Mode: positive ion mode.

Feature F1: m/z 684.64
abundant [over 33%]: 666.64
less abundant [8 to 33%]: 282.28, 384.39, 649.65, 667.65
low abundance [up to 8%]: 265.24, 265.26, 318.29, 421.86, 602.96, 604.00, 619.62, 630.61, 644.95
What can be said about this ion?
Reads as inorganic or metal-containing ion. Estimated probability 0.65. Observed at 13.3 min.

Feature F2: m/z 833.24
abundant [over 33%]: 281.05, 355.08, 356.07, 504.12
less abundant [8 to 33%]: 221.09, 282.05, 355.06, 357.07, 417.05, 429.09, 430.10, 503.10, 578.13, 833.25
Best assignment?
Reads as siloxane background ion. A better scan would help confirm this. Estimated probability 0.93. Observed at 13.5 min.

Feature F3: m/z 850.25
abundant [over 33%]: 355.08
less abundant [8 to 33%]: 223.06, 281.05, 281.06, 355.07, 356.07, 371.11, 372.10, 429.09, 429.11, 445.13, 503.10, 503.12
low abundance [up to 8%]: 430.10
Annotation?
Reads as siloxane background ion. A better scan would help confirm this. Estimated probability 0.93. Observed at 14.1 min.

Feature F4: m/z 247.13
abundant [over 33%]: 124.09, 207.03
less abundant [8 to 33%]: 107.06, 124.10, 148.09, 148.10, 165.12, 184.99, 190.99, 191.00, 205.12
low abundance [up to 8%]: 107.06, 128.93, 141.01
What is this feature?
Reads as siloxane background ion. Estimated probability 0.95. Observed at 14.2 min.

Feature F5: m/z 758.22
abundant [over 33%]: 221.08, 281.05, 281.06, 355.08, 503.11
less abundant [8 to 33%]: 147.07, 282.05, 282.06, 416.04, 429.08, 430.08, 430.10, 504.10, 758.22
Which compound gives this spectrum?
Reads as siloxane background ion. A better scan would help confirm this. Estimated probability 0.92. Observed at 14.7 min.

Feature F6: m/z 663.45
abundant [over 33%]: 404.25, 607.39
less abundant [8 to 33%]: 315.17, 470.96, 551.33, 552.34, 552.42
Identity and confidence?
Tentatively Tris(2,4-di-tert-butylphenyl)phosphate, CC(C)(C)c1ccc(OP(=O)(Oc2ccc(C(C)(C)C)cc2C(C)(C)C)Oc2ccc(C(C)(C)C)cc2C(C)(C)C)c(C(C)(C)C)c1 (C42H63O4P, [M+H]+). Estimated probability 0.51. Observed at 15.3 min.

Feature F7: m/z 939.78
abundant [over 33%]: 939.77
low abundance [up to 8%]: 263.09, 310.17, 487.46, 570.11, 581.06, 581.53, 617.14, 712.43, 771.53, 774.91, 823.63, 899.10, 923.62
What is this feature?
Tentative composition C63H103O5+. A better scan would help confirm this. Observed at 15.4 min.

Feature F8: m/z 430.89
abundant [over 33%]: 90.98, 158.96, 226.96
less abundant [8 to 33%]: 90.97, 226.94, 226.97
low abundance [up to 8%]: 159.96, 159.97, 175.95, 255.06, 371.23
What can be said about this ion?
Probably not a sample metabolite as such: salt cluster ion, C3H6O11S2F3Na4+. Estimated probability 0.92. Observed at 16.5 min.

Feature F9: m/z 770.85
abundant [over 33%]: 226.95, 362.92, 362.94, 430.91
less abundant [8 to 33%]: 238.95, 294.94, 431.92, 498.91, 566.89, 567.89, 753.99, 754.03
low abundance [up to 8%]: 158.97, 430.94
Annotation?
Probably not a sample metabolite as such: salt cluster ion, C11H7O18F6Na10+. A better scan would help confirm this. Estimated probability 0.88. Observed at 16.5 min.

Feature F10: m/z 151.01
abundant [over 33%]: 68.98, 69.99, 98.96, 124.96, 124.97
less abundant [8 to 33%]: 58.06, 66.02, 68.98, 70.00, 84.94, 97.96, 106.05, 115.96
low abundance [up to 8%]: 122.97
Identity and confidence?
Reads as inorganic or metal-containing ion. Estimated probability 0.80. Observed at 16.6 min.

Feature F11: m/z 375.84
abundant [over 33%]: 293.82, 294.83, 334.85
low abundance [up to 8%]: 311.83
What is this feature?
Reads as inorganic or metal-containing ion. Estimated probability 0.80. Observed at 16.6 min.

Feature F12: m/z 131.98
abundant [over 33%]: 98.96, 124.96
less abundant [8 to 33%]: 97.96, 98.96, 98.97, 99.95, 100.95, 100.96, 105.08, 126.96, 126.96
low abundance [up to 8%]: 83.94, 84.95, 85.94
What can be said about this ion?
Reads as inorganic or metal-containing ion. Estimated probability 0.80. Observed at 16.6 min.

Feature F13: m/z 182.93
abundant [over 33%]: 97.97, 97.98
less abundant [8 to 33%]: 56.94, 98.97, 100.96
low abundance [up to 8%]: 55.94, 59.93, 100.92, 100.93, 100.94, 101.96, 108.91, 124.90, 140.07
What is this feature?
Reads as inorganic or metal-containing ion. Estimated probability 0.80. Observed at 16.9 min.

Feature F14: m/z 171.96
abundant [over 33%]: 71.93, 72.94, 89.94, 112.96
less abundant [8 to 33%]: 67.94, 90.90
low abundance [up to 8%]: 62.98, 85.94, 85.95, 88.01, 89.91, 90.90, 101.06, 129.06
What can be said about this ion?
Reads as inorganic or metal-containing ion. Estimated probability 0.80. Observed at 17.0 min.

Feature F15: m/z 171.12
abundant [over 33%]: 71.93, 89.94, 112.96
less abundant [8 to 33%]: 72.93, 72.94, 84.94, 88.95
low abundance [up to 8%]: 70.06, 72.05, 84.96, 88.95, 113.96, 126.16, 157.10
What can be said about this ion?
Reads as inorganic or metal-containing ion. Estimated probability 0.80. Observed at 17.0 min.

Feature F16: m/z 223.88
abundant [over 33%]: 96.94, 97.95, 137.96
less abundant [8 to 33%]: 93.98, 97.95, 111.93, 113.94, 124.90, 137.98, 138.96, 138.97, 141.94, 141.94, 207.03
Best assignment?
Reads as inorganic or metal-containing ion. Estimated probability 0.65. Observed at 17.0 min.

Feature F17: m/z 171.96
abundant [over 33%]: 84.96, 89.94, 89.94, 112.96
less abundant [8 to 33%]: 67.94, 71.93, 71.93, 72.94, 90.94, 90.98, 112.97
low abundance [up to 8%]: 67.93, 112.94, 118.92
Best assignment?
Reads as inorganic or metal-containing ion. Estimated probability 0.65. Observed at 17.3 min.

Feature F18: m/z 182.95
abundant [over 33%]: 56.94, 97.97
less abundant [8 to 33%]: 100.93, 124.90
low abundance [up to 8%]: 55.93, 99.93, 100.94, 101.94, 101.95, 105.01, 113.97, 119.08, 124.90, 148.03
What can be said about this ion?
Reads as inorganic or metal-containing ion. Estimated probability 0.80. Observed at 18.6 min.

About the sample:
Run type: blank
Study: CoverCrop RootExudates LCMS/MS DDA
